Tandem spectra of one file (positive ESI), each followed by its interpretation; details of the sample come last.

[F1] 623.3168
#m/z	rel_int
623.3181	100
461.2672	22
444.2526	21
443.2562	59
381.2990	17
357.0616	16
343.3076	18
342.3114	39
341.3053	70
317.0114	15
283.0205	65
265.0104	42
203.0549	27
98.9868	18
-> Likely the lipid LPI 18:0 (C27H53O12P, [M+Na]+). (p = 0.75). Observed at 7.1 min.
Assigned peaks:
  623.3181: C27H53NaO12P+ (precursor)
  461.2672: C23H42O7P+
  341.3053: C21H41O3+
  203.0549: C8H11O6+

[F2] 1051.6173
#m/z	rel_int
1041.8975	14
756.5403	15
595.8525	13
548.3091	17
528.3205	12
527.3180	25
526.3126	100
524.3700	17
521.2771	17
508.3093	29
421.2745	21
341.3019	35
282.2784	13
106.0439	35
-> Best ion formula, uncertain: C48H97N2O18P2+. This ion alone may not settle the call. Some main peaks are unassigned, so the spectrum may be mixed. Observed at 7.3 min.

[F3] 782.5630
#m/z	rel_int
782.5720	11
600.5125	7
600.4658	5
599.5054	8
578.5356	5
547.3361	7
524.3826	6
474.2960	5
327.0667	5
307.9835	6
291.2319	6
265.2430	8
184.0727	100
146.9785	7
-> C44H81NO8P+; most likely C44H80NO8P as [M+H]+. No structure assigned. Likely class: Glycerophospholipids. (p = 0.89). Observed at 7.3 min.
Assigned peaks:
  782.5720: C44H81NO8P+ (precursor)
  547.3361: C28H52O8P+
  474.2960: C24H45NO6P+
  291.2319: C19H31O2+

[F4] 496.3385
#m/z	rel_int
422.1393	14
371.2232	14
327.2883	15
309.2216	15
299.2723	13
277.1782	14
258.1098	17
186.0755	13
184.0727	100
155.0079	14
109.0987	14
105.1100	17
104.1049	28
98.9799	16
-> Best ion formula, uncertain: C24H51NO7P+. Observed at 7.3 min.

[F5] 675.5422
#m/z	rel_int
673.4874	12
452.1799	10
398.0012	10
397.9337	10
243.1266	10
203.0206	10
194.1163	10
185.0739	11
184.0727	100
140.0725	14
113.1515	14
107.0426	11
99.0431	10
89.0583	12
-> C37H76N2O6P+; most likely C37H75N2O6P as [M+H]+. No structure assigned. (p = 0.75). Observed at 7.5 min.
Assigned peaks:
  203.0206: C6H8N2O4P+
  194.1163: C11H16NO2+
  99.0431: C5H7O2+

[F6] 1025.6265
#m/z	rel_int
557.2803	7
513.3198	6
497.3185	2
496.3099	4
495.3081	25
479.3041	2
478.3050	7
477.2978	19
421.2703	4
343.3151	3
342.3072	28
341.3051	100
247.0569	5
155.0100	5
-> Tentatively the lipid LPG 18:0 (C24H49O9P, [2M+H]+). This ion alone may not settle the call. (p = 0.67). Observed at 7.5 min.
Assigned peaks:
  421.2703: C21H42O6P+
  341.3051: C21H41O3+
  247.0569: C6H16O8P+
  155.0100: C3H8O5P+

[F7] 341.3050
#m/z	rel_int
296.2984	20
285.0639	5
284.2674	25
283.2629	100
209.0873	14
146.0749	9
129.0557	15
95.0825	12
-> Best ion formula, uncertain: C21H41O3+. (p = 0.69). Observed at 7.6 min.
Assigned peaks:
  283.2629: C18H35O2+ (loss of C3H6O)

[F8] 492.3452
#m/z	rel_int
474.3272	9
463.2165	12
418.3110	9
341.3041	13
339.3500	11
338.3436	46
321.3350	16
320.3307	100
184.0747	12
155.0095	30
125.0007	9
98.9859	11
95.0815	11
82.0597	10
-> Tentatively the lipid LPE O-20:2 (C25H50NO6P, [M+H]+). (p = 0.58). Observed at 7.7 min.
Assigned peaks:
  341.3041: C21H41O3+
  320.3307: C22H42N+
  155.0095: C3H8O5P+

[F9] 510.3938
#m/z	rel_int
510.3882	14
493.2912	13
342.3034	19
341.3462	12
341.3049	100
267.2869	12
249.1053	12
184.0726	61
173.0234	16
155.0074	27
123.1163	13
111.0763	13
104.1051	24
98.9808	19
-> Best ion formula, uncertain: C26H57NO6P+. Likely class: Glycerophospholipids. (p = 0.76). Observed at 7.8 min.
Assigned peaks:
  510.3882: C26H57NO6P+ (precursor)
  341.3049: C21H41O3+
  123.1163: C9H15+

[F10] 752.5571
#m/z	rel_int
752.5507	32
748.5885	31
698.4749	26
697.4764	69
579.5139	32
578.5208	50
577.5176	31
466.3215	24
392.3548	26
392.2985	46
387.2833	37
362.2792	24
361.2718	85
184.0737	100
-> Best ion formula, uncertain: C43H79NO7P+. Likely class: Glycerophospholipids. (p = 0.75). Observed at 8.0 min.
Assigned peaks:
  752.5507: C43H79NO7P+ (precursor)
  577.5176: C37H69O4+
  466.3215: C27H47O4P+•
  362.2792: C19H41NO3P+
  361.2718: C23H37O3+

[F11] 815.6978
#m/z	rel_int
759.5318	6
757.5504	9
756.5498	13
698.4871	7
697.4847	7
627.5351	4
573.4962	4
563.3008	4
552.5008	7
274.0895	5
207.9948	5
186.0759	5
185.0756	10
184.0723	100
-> C47H96N2O6P+; most likely C47H95N2O6P as [M+H]+. No structure assigned. (p = 0.84). Observed at 8.3 min.

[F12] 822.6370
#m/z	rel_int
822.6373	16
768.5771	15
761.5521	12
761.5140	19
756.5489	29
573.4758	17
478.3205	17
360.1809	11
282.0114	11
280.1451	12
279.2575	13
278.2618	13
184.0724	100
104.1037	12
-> Best ion formula, uncertain: C48H89NO7P+. (p = 0.64). Observed at 8.3 min.
Assigned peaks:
  822.6373: C48H89NO7P+ (precursor)
  768.5771: C48H81O5P+•
  478.3205: C28H47O4P+•

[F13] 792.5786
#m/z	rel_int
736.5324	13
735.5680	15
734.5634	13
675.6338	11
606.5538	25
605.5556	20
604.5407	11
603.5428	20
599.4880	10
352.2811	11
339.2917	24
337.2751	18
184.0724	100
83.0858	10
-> Best ion formula, uncertain: C42H83NO10P+. This scan alone may not settle the call. (p = 0.72). Observed at 8.3 min.
Assigned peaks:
  604.5407: C35H75NO4P+
  599.4880: C35H67O7+
  339.2917: C24H37N+•
  83.0858: C6H11+

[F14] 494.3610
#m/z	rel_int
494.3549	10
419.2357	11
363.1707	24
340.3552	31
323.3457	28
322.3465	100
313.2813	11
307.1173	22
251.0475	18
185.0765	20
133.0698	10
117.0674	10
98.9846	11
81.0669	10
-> Likely the lipid LPE O-20:1 (C25H52NO6P, [M+H]+). (p = 0.75). Observed at 8.3 min.
Assigned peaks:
  494.3549: C25H53NO6P+ (precursor)
  340.3552: C22H46NO+
  322.3465: C22H44N+
  98.9846: H4O4P+

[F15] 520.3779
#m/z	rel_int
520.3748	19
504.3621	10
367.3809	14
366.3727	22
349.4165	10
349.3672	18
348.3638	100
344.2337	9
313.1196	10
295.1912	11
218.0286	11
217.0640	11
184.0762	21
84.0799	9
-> Best ion formula, uncertain: C27H55NO6P+. (p = 0.60). Observed at 8.4 min.
Assigned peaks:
  520.3748: C27H55NO6P+ (precursor)
  366.3727: C24H48NO+
  348.3638: C24H46N+
  344.2337: C18H35NO3P+
  84.0799: C5H10N+

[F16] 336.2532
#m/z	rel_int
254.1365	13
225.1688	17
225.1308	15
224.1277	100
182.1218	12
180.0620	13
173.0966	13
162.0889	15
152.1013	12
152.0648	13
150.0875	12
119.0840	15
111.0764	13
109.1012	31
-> Ion formula C20H34NO3+; adduct and structure open. Observed at 8.4 min.

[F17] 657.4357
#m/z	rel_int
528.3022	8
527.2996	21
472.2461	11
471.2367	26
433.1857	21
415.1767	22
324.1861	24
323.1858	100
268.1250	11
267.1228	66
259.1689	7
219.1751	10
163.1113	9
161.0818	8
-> Tentatively CC(C)(C)c1cc(CCC(=O)OCC(CO)(CO)COC(=O)CCc2cc(C(C)(C)C)c(O)c(C(C)(C)C)c2)cc(C(C)(C)C)c1O (C39H60O8, [M+H]+). (p = 0.63). Observed at 8.5 min.
Structure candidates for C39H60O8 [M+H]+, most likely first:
  CC(C)(C)c1cc(CCC(=O)OCC(CO)(CO)COC(=O)CCc2cc(C(C)(C)C)c(O)c(C(C)(C)C)c2)cc(C(C)(C)C)c1O: 0.63
  CC(C)(C)c1cc(CCC(=O)OCC(C)(COC(=O)CCc2cc(C(C)(C)C)c(O)c(C(C)(C)C)c2)C(O)O)cc(C(C)(C)C)c1O: 0.07
  something else: 0.30
Assigned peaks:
  527.2996: C31H43O7+
  472.2461: C27H36O7+•
  471.2367: C27H35O7+
  433.1857: C23H29O8+
  415.1767: C23H27O7+
  324.1861: C25H24+•
  323.1858: C18H27O5+
  267.1228: C14H19O5+
  259.1689: C17H23O2+
  219.1751: C15H23O+
  163.1113: C11H15O+

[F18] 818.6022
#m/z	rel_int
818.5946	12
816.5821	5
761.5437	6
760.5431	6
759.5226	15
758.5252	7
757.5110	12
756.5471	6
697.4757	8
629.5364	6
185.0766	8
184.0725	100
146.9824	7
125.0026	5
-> C48H85NO7P+; most likely C48H84NO7P as [M+H]+. No structure assigned. Likely class: Glycerophospholipids. (p = 0.75). Observed at 9.0 min.
Assigned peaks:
  761.5437: C45H78O7P+ (loss of C3H7N)

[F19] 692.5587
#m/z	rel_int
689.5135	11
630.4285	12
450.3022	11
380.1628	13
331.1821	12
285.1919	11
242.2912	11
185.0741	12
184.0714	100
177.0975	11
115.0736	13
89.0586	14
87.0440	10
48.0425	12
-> Best ion formula, uncertain: C38H79NO7P+. Observed at 9.5 min.

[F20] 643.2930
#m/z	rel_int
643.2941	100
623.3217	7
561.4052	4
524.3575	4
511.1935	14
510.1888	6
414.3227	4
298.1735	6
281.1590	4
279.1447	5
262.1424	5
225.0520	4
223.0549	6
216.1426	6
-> Ion formula C33H50NaO7P2+; adduct and structure open. This ion alone may not settle the call. Observed at 9.8 min.

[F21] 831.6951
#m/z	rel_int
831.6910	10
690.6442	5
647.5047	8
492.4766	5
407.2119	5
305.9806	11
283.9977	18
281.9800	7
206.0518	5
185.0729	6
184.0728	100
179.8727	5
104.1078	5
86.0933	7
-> Best ion formula, uncertain: C47H96N2O7P+. (p = 0.58). Observed at 9.8 min.
Assigned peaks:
  831.6910: C47H96N2O7P+ (precursor)
  492.4766: C32H62NO2+

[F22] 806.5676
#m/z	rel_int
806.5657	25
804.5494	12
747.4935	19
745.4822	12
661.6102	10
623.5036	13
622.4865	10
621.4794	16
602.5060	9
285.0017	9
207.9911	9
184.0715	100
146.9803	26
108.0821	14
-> Best ion formula, uncertain: C46H81NO8P+. Observed at 10.2 min.

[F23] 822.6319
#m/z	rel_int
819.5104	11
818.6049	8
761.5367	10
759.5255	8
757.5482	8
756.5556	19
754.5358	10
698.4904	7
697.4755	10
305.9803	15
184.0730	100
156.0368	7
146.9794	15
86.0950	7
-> C48H89NO7P+; most likely C48H88NO7P as [M+H]+. No structure assigned. (p = 0.73). Observed at 10.3 min.

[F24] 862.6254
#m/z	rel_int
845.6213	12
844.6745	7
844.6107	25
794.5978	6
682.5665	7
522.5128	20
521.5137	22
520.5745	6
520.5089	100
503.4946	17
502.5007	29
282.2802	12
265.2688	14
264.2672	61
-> Tentatively the lipid Hex2Cer 34:1;O2 (C46H87NO13, [M+H]+). (p = 0.59). Observed at 10.4 min.
Assigned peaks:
  845.6213: C46H87NO12+•
  844.6107: C46H86NO12+ (loss of H2O)
  794.5978: C42H84NO12+ (loss of C4H4O)
  520.5089: C34H66NO2+
  282.2802: C18H36NO+
  264.2672: C18H34N+

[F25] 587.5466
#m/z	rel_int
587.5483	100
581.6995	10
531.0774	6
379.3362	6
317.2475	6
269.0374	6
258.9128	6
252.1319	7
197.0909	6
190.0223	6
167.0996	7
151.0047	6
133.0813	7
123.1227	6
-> Ion formula C36H72N2NaO2+; adduct and structure open. This ion alone may not settle the call. Observed at 10.5 min.

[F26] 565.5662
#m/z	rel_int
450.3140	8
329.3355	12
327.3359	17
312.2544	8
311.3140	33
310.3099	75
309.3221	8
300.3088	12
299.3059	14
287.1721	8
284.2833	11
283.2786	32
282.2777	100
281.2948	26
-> Tentatively N-[2-(hexadecanoylamino)ethyl]octadecanamide, CCCCCCCCCCCCCCCCCC(=O)NCCNC(=O)CCCCCCCCCCCCCCC or a related isomer (C36H72N2O2, [M+H]+). This scan alone may not settle the call. (p = 0.67). Observed at 10.5 min.
Structure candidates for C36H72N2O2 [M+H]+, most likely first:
  N-[2-(hexadecanoylamino)ethyl]octadecanamide, CCCCCCCCCCCCCCCCCC(=O)NCCNC(=O)CCCCCCCCCCCCCCC: 0.67
  something else: 0.33
Assigned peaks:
  327.3359: C20H43N2O+
  310.3099: C20H40NO+
  299.3059: C18H39N2O+
  282.2777: C18H36NO+
  281.2948: C18H37N2+

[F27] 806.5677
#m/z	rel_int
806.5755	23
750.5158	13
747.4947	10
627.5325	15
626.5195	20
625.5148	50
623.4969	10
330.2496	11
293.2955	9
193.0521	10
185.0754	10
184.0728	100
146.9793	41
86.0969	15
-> C46H81NO8P+; most likely C46H80NO8P as [M+H]+. No structure assigned. (p = 0.75). Observed at 10.8 min.
Assigned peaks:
  806.5755: C46H81NO8P+ (precursor)
  750.5158: C43H75O8P+•
  747.4947: C43H72O8P+ (loss of C3H9N)
  627.5325: C41H71O4+
  86.0969: C5H12N+

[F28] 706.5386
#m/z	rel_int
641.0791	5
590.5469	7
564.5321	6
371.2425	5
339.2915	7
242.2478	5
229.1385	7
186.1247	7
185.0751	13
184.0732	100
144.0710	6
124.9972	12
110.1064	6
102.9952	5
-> Likely the lipid PC 30:0 (C38H76NO8P, [M+H]+). (p = 0.75). Observed at 10.9 min.
Assigned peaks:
  564.5321: C36H70NO3+
  242.2478: C15H32NO+

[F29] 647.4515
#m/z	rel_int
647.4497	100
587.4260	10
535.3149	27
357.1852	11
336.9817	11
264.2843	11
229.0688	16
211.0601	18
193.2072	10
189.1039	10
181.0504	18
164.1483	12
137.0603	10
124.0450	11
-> Best ion formula, uncertain: C36H64NaO8+. This ion alone may not settle the call. Observed at 11.1 min.

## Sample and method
Species: Homo sapiens
Acquired on: maXis
Clinical group: non-cystic fibrosis
Time: day -66
Material: sputum
Method: maXis
Study: Rapid Response non-CF1
